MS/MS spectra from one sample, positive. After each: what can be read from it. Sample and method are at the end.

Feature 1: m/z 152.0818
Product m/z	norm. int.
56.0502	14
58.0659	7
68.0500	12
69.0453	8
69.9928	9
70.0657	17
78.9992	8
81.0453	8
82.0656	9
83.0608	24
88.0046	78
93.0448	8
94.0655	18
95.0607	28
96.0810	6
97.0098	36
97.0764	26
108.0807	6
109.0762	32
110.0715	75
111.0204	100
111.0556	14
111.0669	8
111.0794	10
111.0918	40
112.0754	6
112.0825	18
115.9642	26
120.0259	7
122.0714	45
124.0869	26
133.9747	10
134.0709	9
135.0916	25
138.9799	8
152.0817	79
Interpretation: Composition C7H10N3O+; not identified further. It comes off at 11.9 min.

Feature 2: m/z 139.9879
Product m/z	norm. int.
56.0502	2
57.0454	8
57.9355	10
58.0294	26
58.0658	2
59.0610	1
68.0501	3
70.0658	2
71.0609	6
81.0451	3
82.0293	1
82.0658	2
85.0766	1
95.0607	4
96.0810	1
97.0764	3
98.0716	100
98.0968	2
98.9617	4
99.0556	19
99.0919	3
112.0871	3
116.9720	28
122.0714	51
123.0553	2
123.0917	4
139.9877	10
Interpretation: Not annotated. It comes off at 11.7 min.

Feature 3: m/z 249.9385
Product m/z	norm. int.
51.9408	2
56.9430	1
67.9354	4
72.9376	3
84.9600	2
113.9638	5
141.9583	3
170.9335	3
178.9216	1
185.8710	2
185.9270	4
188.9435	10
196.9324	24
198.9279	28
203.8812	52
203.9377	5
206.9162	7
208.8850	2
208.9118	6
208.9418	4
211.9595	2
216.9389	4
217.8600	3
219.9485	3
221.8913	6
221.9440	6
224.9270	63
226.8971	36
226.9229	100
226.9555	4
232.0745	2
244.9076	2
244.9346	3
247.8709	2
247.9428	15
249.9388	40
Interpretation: Likely inorganic or metal-containing ion. It comes off at 12.2 min.

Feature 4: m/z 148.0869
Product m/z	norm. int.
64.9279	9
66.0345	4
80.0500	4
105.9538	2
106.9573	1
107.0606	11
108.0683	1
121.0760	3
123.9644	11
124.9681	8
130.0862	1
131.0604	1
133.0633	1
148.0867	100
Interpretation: Composition C8H10N3+; not identified further. It comes off at 12.1 min.

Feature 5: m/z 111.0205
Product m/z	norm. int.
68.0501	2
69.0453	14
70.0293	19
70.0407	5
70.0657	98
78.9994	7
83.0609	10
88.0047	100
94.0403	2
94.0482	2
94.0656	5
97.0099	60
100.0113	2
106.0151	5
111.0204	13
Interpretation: No annotation. It comes off at 12.1 min.

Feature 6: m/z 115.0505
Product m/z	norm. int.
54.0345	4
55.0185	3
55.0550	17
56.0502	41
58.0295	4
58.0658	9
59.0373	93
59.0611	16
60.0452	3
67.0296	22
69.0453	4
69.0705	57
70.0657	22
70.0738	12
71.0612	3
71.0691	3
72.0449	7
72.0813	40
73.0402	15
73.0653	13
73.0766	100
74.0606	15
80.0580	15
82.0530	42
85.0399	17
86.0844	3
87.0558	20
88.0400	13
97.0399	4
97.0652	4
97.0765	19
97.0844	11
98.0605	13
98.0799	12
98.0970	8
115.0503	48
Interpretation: Best ion formula, uncertain: C4H7N2O2+. It comes off at 11.9 min.

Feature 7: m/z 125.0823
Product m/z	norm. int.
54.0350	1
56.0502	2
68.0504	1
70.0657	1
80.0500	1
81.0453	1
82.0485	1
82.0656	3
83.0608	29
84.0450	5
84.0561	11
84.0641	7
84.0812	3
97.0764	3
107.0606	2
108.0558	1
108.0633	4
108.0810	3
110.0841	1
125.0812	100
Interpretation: Candidate ion formulas, none certain: C5H9N4+ (score 0.74, explains 53%). Top candidate: [M+H]+ of C5H8N4. Under C5H9N4+: fragment formulas: 84.0561 C3H6N3+, 83.0608 C4H7N2+, 56.0502 C3H6N+. It comes off at 12.0 min.

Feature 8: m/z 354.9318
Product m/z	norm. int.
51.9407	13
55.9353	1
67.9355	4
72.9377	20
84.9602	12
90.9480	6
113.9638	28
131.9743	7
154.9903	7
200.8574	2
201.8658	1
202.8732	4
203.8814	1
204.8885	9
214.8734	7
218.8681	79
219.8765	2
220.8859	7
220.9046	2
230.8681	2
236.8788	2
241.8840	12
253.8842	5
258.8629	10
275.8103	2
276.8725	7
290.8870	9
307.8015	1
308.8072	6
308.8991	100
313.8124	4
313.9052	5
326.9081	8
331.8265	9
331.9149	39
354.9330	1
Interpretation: Likely inorganic or metal-containing ion. It comes off at 12.2 min.

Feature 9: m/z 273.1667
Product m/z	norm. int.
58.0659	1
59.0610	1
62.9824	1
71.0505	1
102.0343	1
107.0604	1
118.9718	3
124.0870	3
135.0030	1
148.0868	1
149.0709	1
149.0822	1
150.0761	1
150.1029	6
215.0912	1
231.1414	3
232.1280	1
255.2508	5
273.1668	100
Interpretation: By mass alone: 148.0868 C8H10N3+, 124.0870 C6H10N3+, 107.0604 C6H7N2+, 59.0610 C2H7N2+, 58.0659 C3H8N+. It comes off at 12.1 min.

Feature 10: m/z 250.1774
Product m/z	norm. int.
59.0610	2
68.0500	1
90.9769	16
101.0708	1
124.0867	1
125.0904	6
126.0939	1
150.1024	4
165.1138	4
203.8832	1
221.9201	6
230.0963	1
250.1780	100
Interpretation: Best ion formula, uncertain: C11H20N7+. This ion alone may not settle the call. It comes off at 12.1 min.

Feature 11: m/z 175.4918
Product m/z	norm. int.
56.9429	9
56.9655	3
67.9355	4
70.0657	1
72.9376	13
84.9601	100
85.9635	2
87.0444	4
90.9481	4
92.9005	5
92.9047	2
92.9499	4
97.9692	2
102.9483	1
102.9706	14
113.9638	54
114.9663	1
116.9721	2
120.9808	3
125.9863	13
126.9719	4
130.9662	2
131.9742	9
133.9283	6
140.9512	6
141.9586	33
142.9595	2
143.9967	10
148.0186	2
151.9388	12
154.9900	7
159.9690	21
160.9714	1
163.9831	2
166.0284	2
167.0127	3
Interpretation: Likely inorganic or metal-containing ion. It comes off at 12.2 min.

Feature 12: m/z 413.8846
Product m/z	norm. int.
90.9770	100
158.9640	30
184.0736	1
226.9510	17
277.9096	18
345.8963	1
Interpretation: Likely inorganic or metal-containing ion. It comes off at 12.1 min.

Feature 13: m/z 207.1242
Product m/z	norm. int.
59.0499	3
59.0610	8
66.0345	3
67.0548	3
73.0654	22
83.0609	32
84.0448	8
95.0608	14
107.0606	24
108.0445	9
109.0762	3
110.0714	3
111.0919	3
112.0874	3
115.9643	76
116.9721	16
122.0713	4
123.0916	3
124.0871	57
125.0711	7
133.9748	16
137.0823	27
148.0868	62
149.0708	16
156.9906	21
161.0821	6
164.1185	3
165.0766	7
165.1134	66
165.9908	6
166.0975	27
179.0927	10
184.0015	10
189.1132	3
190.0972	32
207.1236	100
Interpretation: Composition C10H15N4O+; not identified further. It comes off at 12.0 min.
Peaks:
m/z 207.1236 C10H15N4O+ (precursor)
m/z 190.0972 C10H12N3O+ (loss of NH3)
m/z 189.1132 C10H13N4+ (loss of H2O)
m/z 179.0927 C8H11N4O+ (loss of C2H4)
m/z 166.0975 C8H12N3O+ (loss of C2H3N)
m/z 165.1134 C8H13N4+ (loss of C2H2O)
m/z 165.0766 C7H9N4O+ (loss of C3H6)
m/z 164.1185 C9H14N3+ (loss of HNCO)
m/z 161.0821 C8H9N4+ (loss of C2H6O)
m/z 149.0708 C8H9N2O+ (loss of C2H6N2)
m/z 148.0868 C8H10N3+ (loss of C2H5NO)
m/z 137.0823 C6H9N4+ (loss of C4H6O)
m/z 125.0711 C6H9N2O+ (loss of C4H6N2)
m/z 124.0871 C6H10N3+ (loss of C4H5NO)
m/z 123.0916 C7H11N2+ (loss of C3H4N2O)
m/z 122.0713 C6H8N3+ (loss of C4H7NO)
m/z 112.0874 C5H10N3+ (loss of C5H5NO)
m/z 111.0919 C6H11N2+ (loss of C4H4N2O)
m/z 110.0714 C5H8N3+ (loss of C5H7NO)
m/z 108.0445 C6H6NO+ (loss of C4H9N3)
m/z 107.0606 C6H7N2+
m/z 95.0608 C5H7N2+
m/z 84.0448 C4H6NO+
m/z 83.0609 C4H7N2+
m/z 73.0654 C4H9O+
m/z 59.0610 C2H7N2+
m/z 59.0499 C3H7O+

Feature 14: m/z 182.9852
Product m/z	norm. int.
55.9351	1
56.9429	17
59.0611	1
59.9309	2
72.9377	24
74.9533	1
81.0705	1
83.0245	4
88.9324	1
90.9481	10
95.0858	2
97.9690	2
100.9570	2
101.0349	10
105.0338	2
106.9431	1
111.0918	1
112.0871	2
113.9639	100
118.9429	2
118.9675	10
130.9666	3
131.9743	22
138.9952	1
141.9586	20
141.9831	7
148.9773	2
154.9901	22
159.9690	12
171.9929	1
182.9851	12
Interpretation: Likely inorganic or metal-containing ion. It comes off at 12.0 min.

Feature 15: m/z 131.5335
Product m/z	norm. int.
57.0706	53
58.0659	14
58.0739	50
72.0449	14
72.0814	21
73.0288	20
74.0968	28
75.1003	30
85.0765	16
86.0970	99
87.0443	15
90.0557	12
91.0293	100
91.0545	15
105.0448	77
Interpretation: No annotation. It comes off at 11.9 min.

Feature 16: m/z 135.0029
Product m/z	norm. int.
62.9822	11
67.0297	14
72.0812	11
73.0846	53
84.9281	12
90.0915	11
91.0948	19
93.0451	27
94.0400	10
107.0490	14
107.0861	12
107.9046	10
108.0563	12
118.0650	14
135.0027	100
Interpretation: No confident match or formula. It comes off at 12.1 min.

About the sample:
Mass spectrometer: Q Exactive
This injection: method: polar C18, positive mode, Q Exactive; run type: blank
Study: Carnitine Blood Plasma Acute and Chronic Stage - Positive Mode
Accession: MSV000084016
